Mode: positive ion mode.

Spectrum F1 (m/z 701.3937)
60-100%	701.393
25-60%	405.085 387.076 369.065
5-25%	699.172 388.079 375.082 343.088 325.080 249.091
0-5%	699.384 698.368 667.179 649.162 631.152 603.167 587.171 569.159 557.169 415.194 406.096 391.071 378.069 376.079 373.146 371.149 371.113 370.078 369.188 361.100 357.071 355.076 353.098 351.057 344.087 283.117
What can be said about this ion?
Tentative formulas, best first: C39H57O11+ 0.12. Observed at 3.6 min.

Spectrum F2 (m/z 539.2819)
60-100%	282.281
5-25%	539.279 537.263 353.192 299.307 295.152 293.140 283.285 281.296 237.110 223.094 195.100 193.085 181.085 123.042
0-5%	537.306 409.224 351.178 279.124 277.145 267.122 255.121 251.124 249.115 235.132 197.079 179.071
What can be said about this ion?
Tentative formulas, best first: C27H43N2O7S+ 0.10. Observed at 11.2 min.

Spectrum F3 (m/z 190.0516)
60-100%	162.057 [C9H8NO2+ loss of CO]
25-60%	144.045 [C9H6NO+ loss of CH2O2] 116.051 [C8H6N+ loss of C2H2O3]
5-25%	163.060
Best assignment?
[M+H]+ of C10H7NO3, probably Kynurenic acid, O=C(O)c1cc(=O)c2ccccc2[nH]1. Class: Quinolines and derivatives. Observed at 1.6 min.
Chance of each structure for C10H7NO3 [M+H]+: 71% Kynurenic acid, O=C(O)c1cc(=O)c2ccccc2[nH]1 | 5% 8-hydroxy-2-quinolinecarboxylic acid, O=C(O)c1ccc2cccc(O)c2n1 | 24% none of these

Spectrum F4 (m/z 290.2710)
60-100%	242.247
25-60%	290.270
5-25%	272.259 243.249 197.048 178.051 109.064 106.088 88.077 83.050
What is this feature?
Ion formula probably C16H36NO3+. This scan alone may not settle the call. Observed at 5.3 min.

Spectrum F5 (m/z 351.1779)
60-100%	351.180 [precursor] 293.136 [C14H22NaO5+ loss of C3H6O]
25-60%	349.192 235.095 [C11H16NaO4+ loss of C6H12O2] 123.043
5-25%	349.129 295.152 [C14H24NaO5+ loss of C3H4O] 294.138 291.159 [C15H24NaO4+ loss of C2H4O2] 277.141 [C14H22NaO4+ loss of C3H6O2] 265.142 [C13H22NaO4+ loss of C4H6O2] 265.100 238.114 237.111 236.098 235.132 233.115 [C12H18NaO3+ loss of C5H10O3] 223.096 221.112 209.079 [C9H14NaO4+ loss of C8H14O2] 196.068 195.099 [C9H16NaO3+ loss of C8H12O3] 193.083 183.066 181.082 179.109 [C11H15O2+ loss of C6H13NaO4] 179.070 177.090 [C9H14NaO2+ loss of C8H14O4] 165.094 [C10H13O2+ loss of C7H15NaO4] 164.090 163.075 [C8H12NaO2+ loss of C9H16O4] 137.098 [C9H13O+] 137.061 121.062 [C6H10NaO+] 119.089 90.979 [C3NaO2+]
What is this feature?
Ion C17H28NaO6+, likely [M+Na]+ of C17H28O6; structure open. Observed at 9.7 min.

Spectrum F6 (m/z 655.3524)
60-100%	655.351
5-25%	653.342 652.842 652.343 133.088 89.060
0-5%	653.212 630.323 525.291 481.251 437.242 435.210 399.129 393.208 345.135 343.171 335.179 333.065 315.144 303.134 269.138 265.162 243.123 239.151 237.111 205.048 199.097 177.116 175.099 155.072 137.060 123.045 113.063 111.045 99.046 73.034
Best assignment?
Tentative formulas, best first: C30H55O15+ 0.23. Fragments with one fitting formula: 89.060 C4H9O2+. Commonly read as 89.060 (polyethylene glycol unit), though other structures fit. Observed at 4.0 min.

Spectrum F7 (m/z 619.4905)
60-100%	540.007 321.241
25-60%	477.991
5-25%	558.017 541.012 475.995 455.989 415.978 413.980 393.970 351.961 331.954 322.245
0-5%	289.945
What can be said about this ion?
Composition C36H68NaO6+; not identified further. Much of the strong signal is not assigned to this ion. Observed at 7.2 min.

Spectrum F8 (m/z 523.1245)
60-100%	523.125 [precursor]
25-60%	315.087
5-25%	477.117 [C26H21O9+ loss of CH2O2] 463.106 [C25H19O9+ loss of C2H4O2] 462.096 435.110 [C24H19O8+ loss of C3H4O3] 431.075 [C24H15O8+ loss of C3H8O3] 418.108 417.102 [C24H17O7+ loss of C3H6O4] 403.079 331.078 329.067 [C17H13O7+ loss of C10H10O4] 316.089 316.058 315.054 [C16H11O7+] 313.072 [C17H13O6+] 299.057 [C16H11O6+] 295.148 [C23H19+] 269.142 250.181 223.096 [C12H15O4+] 153.055 [C8H9O3+] 153.020 [C7H5O4+]
0-5%	521.340 520.337 446.100 420.090 418.070 333.140 296.158 296.103 293.139 245.086 181.086 [C10H13O3+] 133.031 [C8H5O2+] 123.079
What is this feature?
Ion C27H23O11+, likely [M+H]+ of C27H22O11; structure open. This scan alone may not settle the call. Observed at 5.0 min.

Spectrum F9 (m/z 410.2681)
60-100%	238.254 [C16H32N+ loss of C3H9O6P]
25-60%	256.264 [C16H34NO+ loss of C3H7O5P]
5-25%	410.267 [precursor] 392.256 [C19H39NO5P+ loss of H2O] 364.286 336.229 [C16H35NO4P+ loss of C3H6O2] 257.269 239.257 223.095 209.078 179.109 [C11H15O2+] 155.013 123.084 119.087 [C9H11+] 84.082 [C5H10N+]
0-5%	279.163 221.111 196.982 139.116
Identity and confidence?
Probably LPE O-14:1, C19H40NO6P, as [M+H]+. Observed at 5.9 min.

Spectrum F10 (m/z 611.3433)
60-100%	608.318 133.088 89.061
25-60%	608.815 333.064 [C17H9N4O4+] 177.115 111.047 [C6H7O2+]
5-25%	609.820 609.325 525.301 [C30H41N2O6+ loss of C3H6N2O] 481.270 375.206 [C19H27N4O4+] 334.072 331.176 329.069 327.196 324.088 311.079 [C15H11N4O4+] 299.147 [C22H19O+] 288.150 [C19H18N3+] 287.153 283.176 [C12H27O7+] 243.123 239.151 219.065 199.095 [C5H15N2O6+] 195.122 151.041 [C8H7O3+] 139.075 137.061 [C8H9O2+] 134.088 113.060 [C6H9O2+] 109.032 107.051 [C7H7O+] 95.050 [C6H7O+] 87.045 [C4H7O2+]
Which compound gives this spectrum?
Ion C33H47N4O7+, likely [M+H]+ of C33H46N4O7; structure open. Class: Tetrapyrroles and derivatives. This scan alone may not settle the call. Observed at 3.9 min.
Chance of each structure for C33H46N4O7 [M+H]+: 5% CCC1C(C=C2NC(Cc3[nH]c(CC4NC(=O)C(C(C)O)=C4C)c(C)c3CCC(=O)O)=C(CCC(=O)O)C2C)NC(=O)C1C | 5% CC=C1C(O)NC(Cc2[nH]c(C=c3[nH]c(=C(O)C4NC(=O)C(C)C4CC)c(C)c3CCC(=O)O)c(CCC(=O)O)c2C)C1C | 90% none of these

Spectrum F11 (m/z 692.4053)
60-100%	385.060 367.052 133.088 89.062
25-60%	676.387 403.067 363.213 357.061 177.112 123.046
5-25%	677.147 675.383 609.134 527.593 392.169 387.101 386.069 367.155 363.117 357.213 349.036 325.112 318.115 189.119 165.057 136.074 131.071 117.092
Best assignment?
Mass differences fit NH3 to 675.383. Fragments with one fitting formula: 89.062 C4H9O2+. Commonly read as 89.062 (polyethylene glycol unit), though other structures fit. Observed at 3.5 min.

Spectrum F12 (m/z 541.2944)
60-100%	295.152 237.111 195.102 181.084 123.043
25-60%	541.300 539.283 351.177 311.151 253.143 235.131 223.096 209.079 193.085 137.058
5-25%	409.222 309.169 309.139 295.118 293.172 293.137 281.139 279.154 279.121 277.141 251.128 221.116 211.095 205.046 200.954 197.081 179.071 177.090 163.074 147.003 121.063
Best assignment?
Tentative formulas, best first: C27H45N2O7S+ 0.12. Observed at 10.9 min.

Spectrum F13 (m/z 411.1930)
60-100%	177.056 [C10H9O3+ feruloyl acylium]
25-60%	147.044 [C9H7O2+ coumaroyl acylium] 145.029 [C9H5O2+]
5-25%	408.272 235.147 [C13H19N2O2+ from *NCCCCNC(=O)C=Cc1ccc(O)cc1] 218.118 178.061 146.033 117.034 [C8H5O+]
0-5%	409.221 265.156 [C14H21N2O3+ loss of C9H6O2] 223.093 119.052
Best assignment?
[M+H]+ of C23H26N2O5, probably COc1cc(C=CC(=O)NCCCCNC(=O)C=Cc2ccc(O)cc2)ccc1O. Observed at 4.1 min.
Chance of each structure for C23H26N2O5 [M+H]+: 77% COc1cc(C=CC(=O)NCCCCNC(=O)C=Cc2ccc(O)cc2)ccc1O | 23% none of these

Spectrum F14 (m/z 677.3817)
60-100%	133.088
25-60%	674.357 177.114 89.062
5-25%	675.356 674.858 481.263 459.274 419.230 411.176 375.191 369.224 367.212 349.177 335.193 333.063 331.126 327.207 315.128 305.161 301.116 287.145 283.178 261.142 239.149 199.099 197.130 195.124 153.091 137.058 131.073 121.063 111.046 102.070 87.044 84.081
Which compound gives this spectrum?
Fragments with one fitting formula: 89.062 C4H9O2+, 87.044 C4H7O2+, 84.081 C5H10N+. Commonly read as 89.062 (polyethylene glycol unit), though other structures fit. Observed at 4.0 min.

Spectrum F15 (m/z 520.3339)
60-100%	133.087 [C6H13O3+] 89.062 [C4H9O2+]
25-60%	279.122 177.115 [C8H17O4+] 129.104 84.082
5-25%	458.235 345.101 265.143 [C15H21O4+] 257.092 204.075 177.059 175.040 [C10H7O3+] 166.085
Identity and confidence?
Ion formula probably C22H50NO12+. Observed at 3.3 min.

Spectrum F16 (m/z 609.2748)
60-100%	609.271 [precursor]
5-25%	592.262 591.265 [C35H35N4O5+ loss of H2O] 560.234 559.233 550.261 532.257 531.227 [C29H31N4O6+ loss of C6H6] 515.246 476.223 237.111 123.043
0-5%	607.423 607.283 606.409 593.267 551.276 [C33H35N4O4+ loss of C2H2O2] 549.238 513.229 503.246 485.238 482.280 477.224 [C31H29N2O3+ loss of C4H8N2O3] 365.155 319.195 255.122 [C13H19O5+] 251.126 [C9H19N2O6+] 223.094 [C7H15N2O6+] 221.080 177.090 [C6H13N2O4+] 145.101
Which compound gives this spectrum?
Ion formula probably C35H37N4O6+. This scan alone may not settle the call. Observed at 8.0 min.

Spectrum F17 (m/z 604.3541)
60-100%	133.087 [C6H13O3+] 89.062 [C4H9O2+]
25-60%	604.356 [precursor] 587.333 [C26H51O14+ loss of NH3] 265.118 261.103 229.090 123.046 111.044 [C6H7O2+] 99.045 [C5H7O2+]
5-25%	369.090 336.117 [C9H22NO12+] 316.948 309.173 [C17H25O5+] 283.178 [C12H27O7+] 199.101 175.077 [C11H11O2+] 155.072 [C8H11O3+]
Annotation?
Ion formula probably C26H54NO14+. This scan alone may not settle the call. Observed at 3.4 min.

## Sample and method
Organism: Rhinoceros unicornis
MS platform: maXis
Study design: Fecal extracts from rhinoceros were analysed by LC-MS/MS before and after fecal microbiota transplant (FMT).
Preparation in this study: Fecal samples extracted with standard methanol extraction; Bruker maXis Impact QTOF, C18 reversed-phase UHPLC, positive polarity LC-MS/MS.
Sample metadata: material: feces; method: maXis C18 UHPLC positive; extract: methanol
Study: SD Zoo - Rhino FMT - Maxis
Tags: Rhino, fecal
MassIVE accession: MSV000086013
